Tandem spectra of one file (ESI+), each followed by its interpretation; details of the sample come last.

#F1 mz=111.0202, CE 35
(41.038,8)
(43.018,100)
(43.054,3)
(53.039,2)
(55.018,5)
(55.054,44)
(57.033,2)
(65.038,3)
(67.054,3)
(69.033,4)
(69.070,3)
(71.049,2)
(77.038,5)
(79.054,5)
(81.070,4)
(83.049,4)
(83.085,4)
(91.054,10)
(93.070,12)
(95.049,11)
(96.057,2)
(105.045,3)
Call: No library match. Formula: undetermined. Small ions: 55.018 C3H3O+, 43.018 C2H3O+. Retention time: 16.8 min.

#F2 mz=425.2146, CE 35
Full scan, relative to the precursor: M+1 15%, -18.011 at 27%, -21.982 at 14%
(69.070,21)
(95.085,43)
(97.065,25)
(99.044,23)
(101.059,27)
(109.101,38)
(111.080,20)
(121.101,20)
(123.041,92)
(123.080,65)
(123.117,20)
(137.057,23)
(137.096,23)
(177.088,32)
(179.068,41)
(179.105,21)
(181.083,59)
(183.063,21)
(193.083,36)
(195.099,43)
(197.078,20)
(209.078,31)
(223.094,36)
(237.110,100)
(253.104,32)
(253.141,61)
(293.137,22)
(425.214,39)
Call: Best ion formula, uncertain: C20H34NaO8+. (p = 0.55). Retention time: 16.8 min.
Fragment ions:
m/z 425.214 C20H34NaO8+ (precursor)
m/z 253.141 C12H22NaO4+
m/z 253.104 C11H18NaO5+
m/z 237.110 C11H18NaO4+
m/z 223.094 C10H16NaO4+
m/z 209.078 C9H14NaO4+
m/z 197.078 C8H14NaO4+
m/z 195.099 C9H16NaO3+
m/z 193.083 C9H14NaO3+
m/z 183.063 C7H12NaO4+
m/z 181.083 C8H14NaO3+
m/z 179.105 C9H16NaO2+
m/z 179.068 C8H12NaO3+
m/z 177.088 C9H14NaO2+
m/z 137.096 C9H13O+
m/z 137.057 C6H10NaO2+
m/z 123.117 C9H15+
m/z 123.080 C8H11O+
m/z 123.041 C5H8NaO2+
m/z 121.101 C9H13+
m/z 111.080 C7H11O+
m/z 109.101 C8H13+
m/z 101.059 C5H9O2+
m/z 99.044 C5H7O2+
m/z 97.065 C6H9O+
m/z 95.085 C7H11+
m/z 69.070 C5H9+

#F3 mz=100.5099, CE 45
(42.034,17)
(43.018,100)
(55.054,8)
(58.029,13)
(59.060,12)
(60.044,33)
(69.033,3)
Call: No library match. Formula: undetermined. Retention time: 16.9 min.

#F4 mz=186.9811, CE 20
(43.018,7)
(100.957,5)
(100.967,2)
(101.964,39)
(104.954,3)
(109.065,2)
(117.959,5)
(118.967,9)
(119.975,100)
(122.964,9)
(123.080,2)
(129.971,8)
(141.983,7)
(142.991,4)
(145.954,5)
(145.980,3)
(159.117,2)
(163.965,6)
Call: Reads as inorganic or metal-containing ion. (p = 0.80). Retention time: 16.9 min.

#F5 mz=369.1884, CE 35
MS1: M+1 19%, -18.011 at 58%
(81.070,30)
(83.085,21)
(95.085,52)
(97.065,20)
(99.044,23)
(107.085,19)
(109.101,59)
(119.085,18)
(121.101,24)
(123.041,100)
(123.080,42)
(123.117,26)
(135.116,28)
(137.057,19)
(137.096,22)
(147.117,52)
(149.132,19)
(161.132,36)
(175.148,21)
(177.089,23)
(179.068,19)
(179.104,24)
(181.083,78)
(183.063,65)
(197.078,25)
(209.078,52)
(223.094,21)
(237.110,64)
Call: Likely formula C17H30O7 ([M+Na]+, ion C17H30NaO7+). (p = 0.86). Retention time: 16.9 min.
Fragment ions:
m/z 237.110 C11H18NaO4+
m/z 223.094 C10H16NaO4+
m/z 209.078 C9H14NaO4+
m/z 197.078 C8H14NaO4+
m/z 183.063 C7H12NaO4+
m/z 181.083 C8H14NaO3+
m/z 179.104 C9H16NaO2+
m/z 179.068 C8H12NaO3+
m/z 177.089 C9H14NaO2+
m/z 175.148 C13H19+
m/z 161.132 C12H17+
m/z 149.132 C11H17+
m/z 147.117 C11H15+
m/z 137.096 C9H13O+
m/z 137.057 C6H10NaO2+
m/z 135.116 C10H15+
m/z 123.117 C9H15+
m/z 123.080 C8H11O+
m/z 123.041 C5H8NaO2+
m/z 121.101 C9H13+
m/z 119.085 C9H11+
m/z 109.101 C8H13+
m/z 107.085 C8H11+
m/z 99.044 C5H7O2+
m/z 97.065 C6H9O+
m/z 95.085 C7H11+
m/z 83.085 C6H11+
m/z 81.070 C6H9+

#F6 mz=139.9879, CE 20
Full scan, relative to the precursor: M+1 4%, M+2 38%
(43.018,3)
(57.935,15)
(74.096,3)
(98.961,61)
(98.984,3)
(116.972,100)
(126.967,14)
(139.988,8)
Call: Reads as inorganic or metal-containing ion. (p = 0.80). Retention time: 16.9 min.

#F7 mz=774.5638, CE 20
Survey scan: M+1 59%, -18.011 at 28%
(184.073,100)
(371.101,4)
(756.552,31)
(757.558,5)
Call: Likely formula C42H80NO9P ([M+H]+, ion C42H81NO9P+). Class: Glycerophospholipids. (p = 0.79). Retention time: 16.9 min.
Fragment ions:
m/z 756.552 C42H79NO8P+ (loss of H2O)
m/z 184.073 C5H15NO4P+

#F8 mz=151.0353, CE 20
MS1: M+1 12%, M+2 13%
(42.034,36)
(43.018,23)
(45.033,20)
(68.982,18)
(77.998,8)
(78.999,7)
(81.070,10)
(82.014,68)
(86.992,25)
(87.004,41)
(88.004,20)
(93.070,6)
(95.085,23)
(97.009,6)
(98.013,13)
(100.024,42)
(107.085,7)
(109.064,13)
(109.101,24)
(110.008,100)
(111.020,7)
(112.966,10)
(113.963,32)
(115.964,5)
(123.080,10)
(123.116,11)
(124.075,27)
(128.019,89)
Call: Probably not a sample metabolite as such: magnesium adduct ion, MgC5H7N2O2+. (p = 0.80). Retention time: 16.9 min.

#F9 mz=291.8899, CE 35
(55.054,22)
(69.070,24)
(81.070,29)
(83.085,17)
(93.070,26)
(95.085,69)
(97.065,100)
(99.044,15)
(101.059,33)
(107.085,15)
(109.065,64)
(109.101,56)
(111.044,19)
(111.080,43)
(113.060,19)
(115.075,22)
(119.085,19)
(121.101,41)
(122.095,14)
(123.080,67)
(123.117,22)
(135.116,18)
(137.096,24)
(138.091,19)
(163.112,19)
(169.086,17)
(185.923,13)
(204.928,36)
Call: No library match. Formula: undetermined. Small ions: 83.085 C6H11+, 81.070 C6H9+, 69.070 C5H9+, 55.054 C4H7+. Retention time: 16.9 min.

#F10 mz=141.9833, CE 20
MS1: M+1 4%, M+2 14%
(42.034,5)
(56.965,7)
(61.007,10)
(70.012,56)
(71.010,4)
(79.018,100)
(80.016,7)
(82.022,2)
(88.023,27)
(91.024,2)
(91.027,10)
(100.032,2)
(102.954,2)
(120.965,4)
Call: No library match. Formula: undetermined. Small ions: 79.018 C5H3O+. Retention time: 16.9 min.

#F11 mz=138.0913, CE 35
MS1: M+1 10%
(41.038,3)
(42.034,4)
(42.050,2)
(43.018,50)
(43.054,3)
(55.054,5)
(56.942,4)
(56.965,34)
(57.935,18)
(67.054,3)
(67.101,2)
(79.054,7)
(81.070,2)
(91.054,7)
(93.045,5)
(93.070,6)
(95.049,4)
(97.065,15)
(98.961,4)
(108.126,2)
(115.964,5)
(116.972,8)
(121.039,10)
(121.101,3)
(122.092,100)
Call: Ion formula C8H12NO+; adduct and structure open. Some main peaks are unassigned, so the spectrum may be mixed. Retention time: 16.9 min.

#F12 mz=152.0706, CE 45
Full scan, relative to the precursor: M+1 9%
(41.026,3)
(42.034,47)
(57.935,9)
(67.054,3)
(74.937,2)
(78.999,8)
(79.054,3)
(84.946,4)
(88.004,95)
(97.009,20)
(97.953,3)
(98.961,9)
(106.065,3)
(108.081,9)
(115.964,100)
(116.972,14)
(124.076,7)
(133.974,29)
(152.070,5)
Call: Best ion formula, uncertain: C8H10NO2+. Some main peaks are unassigned, so the spectrum may be mixed. Retention time: 16.9 min.

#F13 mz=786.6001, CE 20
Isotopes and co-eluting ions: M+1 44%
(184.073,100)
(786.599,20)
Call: Best ion formula, uncertain: C44H85NO8P+. Class: Glycerophospholipids. (p = 0.84). Retention time: 16.9 min.
Fragment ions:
m/z 786.599 C44H85NO8P+ (precursor)
m/z 184.073 C5H15NO4P+

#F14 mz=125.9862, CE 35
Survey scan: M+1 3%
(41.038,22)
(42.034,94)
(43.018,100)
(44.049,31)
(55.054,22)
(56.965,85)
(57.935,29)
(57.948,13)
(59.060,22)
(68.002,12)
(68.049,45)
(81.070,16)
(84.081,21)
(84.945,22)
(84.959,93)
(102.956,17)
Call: Reads as inorganic or metal-containing ion. A better scan would help confirm this. (p = 0.78). Retention time: 17.0 min.

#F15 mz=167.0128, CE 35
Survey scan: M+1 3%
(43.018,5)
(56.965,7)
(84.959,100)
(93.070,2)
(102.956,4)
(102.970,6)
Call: Probably not a sample metabolite as such: calcium adduct ion, CaC5H7N2O2+. (p = 0.76). Retention time: 17.0 min.

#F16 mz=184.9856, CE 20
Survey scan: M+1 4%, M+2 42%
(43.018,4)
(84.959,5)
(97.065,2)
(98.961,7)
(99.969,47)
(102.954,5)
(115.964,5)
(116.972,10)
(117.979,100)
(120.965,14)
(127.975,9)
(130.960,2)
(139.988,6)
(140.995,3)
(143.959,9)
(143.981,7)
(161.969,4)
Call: Reads as inorganic or metal-containing ion. (p = 0.80). Retention time: 17.0 min.

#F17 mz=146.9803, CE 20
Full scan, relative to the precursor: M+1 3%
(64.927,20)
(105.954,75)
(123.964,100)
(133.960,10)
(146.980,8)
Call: Reads as inorganic or metal-containing ion. (p = 0.80). Retention time: 17.0 min.

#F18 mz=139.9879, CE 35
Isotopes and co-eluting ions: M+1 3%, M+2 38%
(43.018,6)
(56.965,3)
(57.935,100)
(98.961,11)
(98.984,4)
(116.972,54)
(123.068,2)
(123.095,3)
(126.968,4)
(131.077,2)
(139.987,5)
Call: Reads as inorganic or metal-containing ion. (p = 0.80). Retention time: 17.0 min.

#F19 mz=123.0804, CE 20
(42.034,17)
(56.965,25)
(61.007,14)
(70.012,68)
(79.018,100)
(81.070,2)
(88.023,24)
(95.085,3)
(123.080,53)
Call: Likely formula C8H10O ([M+H]+, ion C8H11O+). The spectrum may be mixed. Retention time: 17.0 min.

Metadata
Organism or sample type: Homo sapiens
Instrument: Thermo Orbitrap Fusion Lumos Tribrid
Run details: health: leukemia, short-term responder to CD19 CAR T therapy; material: CAR-T cells; treatment: untreated control; method: reversed-phase positive mode; outcome: Short term responders
Dataset: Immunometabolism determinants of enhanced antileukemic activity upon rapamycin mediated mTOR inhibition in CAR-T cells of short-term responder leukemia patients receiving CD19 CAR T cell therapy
